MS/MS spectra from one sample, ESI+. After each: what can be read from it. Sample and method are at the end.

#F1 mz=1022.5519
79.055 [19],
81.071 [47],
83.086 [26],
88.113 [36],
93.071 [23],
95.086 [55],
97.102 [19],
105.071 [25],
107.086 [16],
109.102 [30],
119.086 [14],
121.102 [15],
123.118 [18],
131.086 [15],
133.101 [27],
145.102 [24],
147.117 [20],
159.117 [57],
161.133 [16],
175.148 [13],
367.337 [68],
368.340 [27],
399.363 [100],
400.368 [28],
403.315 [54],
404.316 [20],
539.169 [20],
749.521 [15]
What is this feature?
Fragments with one fitting formula: 145.102 C11H13+, 123.118 C9H15+, 121.102 C9H13+, 119.086 C9H11+, 109.102 C8H13+, 107.086 C8H11+, 105.071 C8H9+, 97.102 C7H13+, 95.086 C7H11+, 93.071 C7H9+, 88.113 C5H14N+, 83.086 C6H11+, 81.071 C6H9+, 79.055 C6H7+. No confident formula. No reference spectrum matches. Eluted at 15.1 min.

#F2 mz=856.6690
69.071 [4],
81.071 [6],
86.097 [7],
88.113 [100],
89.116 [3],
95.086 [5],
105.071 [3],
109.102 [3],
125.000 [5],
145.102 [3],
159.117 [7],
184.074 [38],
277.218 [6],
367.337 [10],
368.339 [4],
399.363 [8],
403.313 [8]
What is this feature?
Fragments with one fitting formula: 95.086 C7H11+, 88.113 C5H14N+, 86.097 C5H12N+, 81.071 C6H9+. No confident formula. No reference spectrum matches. Eluted at 15.4 min.

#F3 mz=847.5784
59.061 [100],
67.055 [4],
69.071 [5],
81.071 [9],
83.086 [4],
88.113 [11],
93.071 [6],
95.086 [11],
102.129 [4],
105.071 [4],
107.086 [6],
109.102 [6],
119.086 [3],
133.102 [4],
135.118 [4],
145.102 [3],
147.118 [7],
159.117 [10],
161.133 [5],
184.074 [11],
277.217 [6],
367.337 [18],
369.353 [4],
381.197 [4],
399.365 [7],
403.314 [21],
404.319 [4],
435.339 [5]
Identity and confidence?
Fragments with one fitting formula: 147.118 C11H15+, 109.102 C8H13+, 107.086 C8H11+, 95.086 C7H11+, 93.071 C7H9+, 88.113 C5H14N+, 81.071 C6H9+, 59.061 C2H7N2+. No confident formula. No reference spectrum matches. Eluted at 15.5 min.

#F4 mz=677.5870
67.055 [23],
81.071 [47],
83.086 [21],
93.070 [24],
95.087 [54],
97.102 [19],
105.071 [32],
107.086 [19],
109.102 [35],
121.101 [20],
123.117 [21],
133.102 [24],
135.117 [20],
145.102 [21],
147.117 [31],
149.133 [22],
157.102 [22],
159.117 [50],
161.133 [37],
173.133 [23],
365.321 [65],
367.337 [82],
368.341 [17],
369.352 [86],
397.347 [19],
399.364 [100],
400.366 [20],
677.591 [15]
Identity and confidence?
Ion formula probably C46H77O3+. (p = 0.53). Eluted at 15.7 min.
Peak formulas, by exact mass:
  67.055 C5H7+
  81.071 C6H9+
  83.086 C6H11+
  93.070 C7H9+
  95.087 C7H11+
  97.102 C7H13+
  105.071 C8H9+
  107.086 C8H11+
  109.102 C8H13+
  121.101 C9H13+
  123.117 C9H15+
  133.102 C10H13+
  135.117 C10H15+
  145.102 C11H13+
  147.117 C11H15+
  149.133 C11H17+
  157.102 C12H13+
  159.117 C12H15+
  161.133 C12H17+
  173.133 C13H17+
  365.321 C27H41+
  367.337 C27H43+
  369.352 C27H45+
  397.347 C28H45O+
  399.364 C28H47O+
  677.591 C46H77O3+ precursor

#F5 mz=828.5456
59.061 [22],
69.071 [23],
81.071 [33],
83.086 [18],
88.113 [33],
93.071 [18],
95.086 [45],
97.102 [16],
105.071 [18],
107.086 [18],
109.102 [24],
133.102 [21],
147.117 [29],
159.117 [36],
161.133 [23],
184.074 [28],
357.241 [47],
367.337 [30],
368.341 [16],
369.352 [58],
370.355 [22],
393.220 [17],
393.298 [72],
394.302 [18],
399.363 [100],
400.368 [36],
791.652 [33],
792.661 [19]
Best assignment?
Fragments with one fitting formula: 133.102 C10H13+, 109.102 C8H13+, 107.086 C8H11+, 105.071 C8H9+, 97.102 C7H13+, 95.086 C7H11+, 93.071 C7H9+, 88.113 C5H14N+, 83.086 C6H11+, 81.071 C6H9+, 69.071 C5H9+, 59.061 C2H7N2+. No confident formula. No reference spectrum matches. Eluted at 15.8 min.

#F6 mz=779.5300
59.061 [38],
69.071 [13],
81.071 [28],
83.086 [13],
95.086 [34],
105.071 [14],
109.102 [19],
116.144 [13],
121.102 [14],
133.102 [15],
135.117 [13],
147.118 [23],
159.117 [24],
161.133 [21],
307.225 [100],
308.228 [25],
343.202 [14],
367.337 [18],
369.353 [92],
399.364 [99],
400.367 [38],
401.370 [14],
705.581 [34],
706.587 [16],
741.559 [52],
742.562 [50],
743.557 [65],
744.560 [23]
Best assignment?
Mass differences fit HCl to 743.557. Fragments with one fitting formula: 147.118 C11H15+, 133.102 C10H13+, 121.102 C9H13+, 116.144 C7H18N+, 109.102 C8H13+, 105.071 C8H9+, 95.086 C7H11+, 83.086 C6H11+, 81.071 C6H9+, 69.071 C5H9+, 59.061 C2H7N2+. No confident formula. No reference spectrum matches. Eluted at 15.8 min.

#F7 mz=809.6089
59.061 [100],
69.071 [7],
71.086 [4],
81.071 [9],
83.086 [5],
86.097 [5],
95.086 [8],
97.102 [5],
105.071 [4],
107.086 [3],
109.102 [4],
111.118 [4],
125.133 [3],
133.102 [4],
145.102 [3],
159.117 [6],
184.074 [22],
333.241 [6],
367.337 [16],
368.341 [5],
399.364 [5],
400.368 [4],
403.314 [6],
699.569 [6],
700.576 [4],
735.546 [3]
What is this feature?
Fragments with one fitting formula: 97.102 C7H13+, 95.086 C7H11+, 83.086 C6H11+, 81.071 C6H9+, 69.071 C5H9+, 59.061 C2H7N2+. No confident formula. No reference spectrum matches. Eluted at 15.9 min.

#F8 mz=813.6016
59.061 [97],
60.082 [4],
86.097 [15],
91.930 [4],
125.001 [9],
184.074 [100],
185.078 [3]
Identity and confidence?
Fragments with one fitting formula: 86.097 C5H12N+, 59.061 C2H7N2+. No confident formula. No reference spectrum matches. Eluted at 15.9 min.

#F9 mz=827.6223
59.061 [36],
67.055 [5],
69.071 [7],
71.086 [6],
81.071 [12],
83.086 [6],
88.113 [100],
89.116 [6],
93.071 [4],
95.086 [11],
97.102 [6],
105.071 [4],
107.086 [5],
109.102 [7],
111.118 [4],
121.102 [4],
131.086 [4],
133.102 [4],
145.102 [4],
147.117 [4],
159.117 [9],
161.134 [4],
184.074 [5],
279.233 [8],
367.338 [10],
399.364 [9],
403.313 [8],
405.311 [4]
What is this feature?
Fragments with one fitting formula: 109.102 C8H13+, 97.102 C7H13+, 95.086 C7H11+, 88.113 C5H14N+, 83.086 C6H11+, 81.071 C6H9+, 71.086 C5H11+, 69.071 C5H9+, 59.061 C2H7N2+. No confident formula. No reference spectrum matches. Eluted at 16.0 min.

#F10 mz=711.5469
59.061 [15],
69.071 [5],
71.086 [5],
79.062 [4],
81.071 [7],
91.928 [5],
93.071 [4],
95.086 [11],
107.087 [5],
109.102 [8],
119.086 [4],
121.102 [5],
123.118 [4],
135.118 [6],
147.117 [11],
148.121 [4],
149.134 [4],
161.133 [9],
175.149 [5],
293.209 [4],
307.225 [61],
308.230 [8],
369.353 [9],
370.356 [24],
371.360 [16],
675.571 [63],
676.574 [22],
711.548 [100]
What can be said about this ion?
Mass differences fit HCl to 675.571. Fragments with one fitting formula: 149.134 C11H17+, 135.118 C10H15+, 123.118 C9H15+, 121.102 C9H13+, 119.086 C9H11+, 109.102 C8H13+, 107.087 C8H11+, 95.086 C7H11+, 93.071 C7H9+, 81.071 C6H9+, 71.086 C5H11+, 69.071 C5H9+, 59.061 C2H7N2+. No confident formula. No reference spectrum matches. Eluted at 16.1 min.

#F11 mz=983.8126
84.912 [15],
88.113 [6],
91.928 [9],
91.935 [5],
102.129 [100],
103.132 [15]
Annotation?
Fragments with one fitting formula: 102.129 C6H16N+, 88.113 C5H14N+. No confident formula. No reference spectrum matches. Eluted at 16.1 min.

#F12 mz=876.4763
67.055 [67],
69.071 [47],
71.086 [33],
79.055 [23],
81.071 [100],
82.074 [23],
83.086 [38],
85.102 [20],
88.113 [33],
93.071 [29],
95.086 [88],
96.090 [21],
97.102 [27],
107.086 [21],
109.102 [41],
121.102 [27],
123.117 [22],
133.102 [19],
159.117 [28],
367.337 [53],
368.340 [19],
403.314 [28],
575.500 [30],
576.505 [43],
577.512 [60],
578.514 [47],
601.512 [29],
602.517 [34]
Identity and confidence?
Fragments with one fitting formula: 123.117 C9H15+, 121.102 C9H13+, 109.102 C8H13+, 107.086 C8H11+, 97.102 C7H13+, 95.086 C7H11+, 93.071 C7H9+, 88.113 C5H14N+, 85.102 C6H13+, 83.086 C6H11+, 81.071 C6H9+, 79.055 C6H7+, 71.086 C5H11+, 69.071 C5H9+, 67.055 C5H7+. No confident formula. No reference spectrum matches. Eluted at 16.2 min.

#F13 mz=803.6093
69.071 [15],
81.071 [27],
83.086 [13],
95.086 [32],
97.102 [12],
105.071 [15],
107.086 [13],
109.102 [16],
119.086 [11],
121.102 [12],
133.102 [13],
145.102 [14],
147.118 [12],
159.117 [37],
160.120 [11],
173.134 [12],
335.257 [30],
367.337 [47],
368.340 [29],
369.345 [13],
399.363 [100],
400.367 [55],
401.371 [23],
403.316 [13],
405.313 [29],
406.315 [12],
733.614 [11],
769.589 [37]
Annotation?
Fragments with one fitting formula: 173.134 C13H17+, 147.118 C11H15+, 145.102 C11H13+, 119.086 C9H11+, 109.102 C8H13+, 107.086 C8H11+, 105.071 C8H9+, 97.102 C7H13+, 95.086 C7H11+, 83.086 C6H11+, 81.071 C6H9+, 69.071 C5H9+. No confident formula. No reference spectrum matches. Eluted at 16.2 min.

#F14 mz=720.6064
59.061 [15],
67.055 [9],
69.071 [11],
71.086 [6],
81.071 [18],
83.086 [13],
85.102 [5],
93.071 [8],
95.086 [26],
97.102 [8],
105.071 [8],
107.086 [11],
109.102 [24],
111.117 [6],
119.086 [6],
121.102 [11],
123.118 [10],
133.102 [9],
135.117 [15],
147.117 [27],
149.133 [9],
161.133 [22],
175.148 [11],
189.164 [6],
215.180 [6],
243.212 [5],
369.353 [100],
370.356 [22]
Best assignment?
Fragments with one fitting formula: 149.133 C11H17+, 133.102 C10H13+, 123.118 C9H15+, 121.102 C9H13+, 119.086 C9H11+, 111.117 C8H15+, 109.102 C8H13+, 107.086 C8H11+, 105.071 C8H9+, 97.102 C7H13+, 95.086 C7H11+, 93.071 C7H9+, 83.086 C6H11+, 81.071 C6H9+, 71.086 C5H11+, 69.071 C5H9+, 67.055 C5H7+, 59.061 C2H7N2+. No confident formula. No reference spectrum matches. Eluted at 16.3 min.

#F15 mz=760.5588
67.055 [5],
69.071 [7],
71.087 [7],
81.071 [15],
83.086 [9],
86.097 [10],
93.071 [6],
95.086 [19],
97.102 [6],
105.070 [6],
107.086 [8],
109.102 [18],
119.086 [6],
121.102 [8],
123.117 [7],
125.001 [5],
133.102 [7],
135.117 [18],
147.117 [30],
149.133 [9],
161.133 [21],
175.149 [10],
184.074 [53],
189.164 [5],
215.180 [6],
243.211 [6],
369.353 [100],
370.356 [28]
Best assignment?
Fragments with one fitting formula: 133.102 C10H13+, 123.117 C9H15+, 121.102 C9H13+, 119.086 C9H11+, 109.102 C8H13+, 107.086 C8H11+, 105.070 C8H9+, 97.102 C7H13+, 95.086 C7H11+, 93.071 C7H9+, 86.097 C5H12N+, 83.086 C6H11+, 81.071 C6H9+, 71.087 C5H11+, 69.071 C5H9+. No confident formula. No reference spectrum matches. Eluted at 16.3 min.

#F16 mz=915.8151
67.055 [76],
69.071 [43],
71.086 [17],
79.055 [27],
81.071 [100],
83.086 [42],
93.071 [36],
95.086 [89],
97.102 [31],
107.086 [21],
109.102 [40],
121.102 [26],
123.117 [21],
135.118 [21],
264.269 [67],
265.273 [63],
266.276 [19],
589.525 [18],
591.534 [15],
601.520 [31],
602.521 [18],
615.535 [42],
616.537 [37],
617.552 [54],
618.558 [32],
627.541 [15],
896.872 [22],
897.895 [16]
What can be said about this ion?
Ion formula probably C58H108NO6+. What was isolated is the M+1 isotope of that ion. (p = 0.84). Eluted at 16.7 min.

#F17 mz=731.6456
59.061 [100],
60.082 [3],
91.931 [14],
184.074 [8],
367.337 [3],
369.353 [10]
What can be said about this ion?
Ion formula probably C49H83N2O2+. This ion alone may not settle the call. (p = 0.79). Eluted at 16.8 min.
Peak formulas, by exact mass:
  59.061 C2H7N2+

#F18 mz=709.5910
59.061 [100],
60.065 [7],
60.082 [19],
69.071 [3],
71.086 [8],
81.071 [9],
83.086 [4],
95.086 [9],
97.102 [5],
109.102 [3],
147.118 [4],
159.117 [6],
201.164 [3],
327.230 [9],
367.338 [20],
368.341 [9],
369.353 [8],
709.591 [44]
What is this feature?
Composition C48H78NaO2+; not identified further. This ion alone may not settle the call. Some main peaks are unassigned, so the spectrum may be mixed. Eluted at 16.9 min.

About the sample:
Organism or sample type: Homo sapiens
MS platform: Q-Exactive
Preparation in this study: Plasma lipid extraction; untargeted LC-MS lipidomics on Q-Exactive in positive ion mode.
Method: positive mode LC-MS, Q-Exactive
Material: plasma
Clinical group: normal control
Title: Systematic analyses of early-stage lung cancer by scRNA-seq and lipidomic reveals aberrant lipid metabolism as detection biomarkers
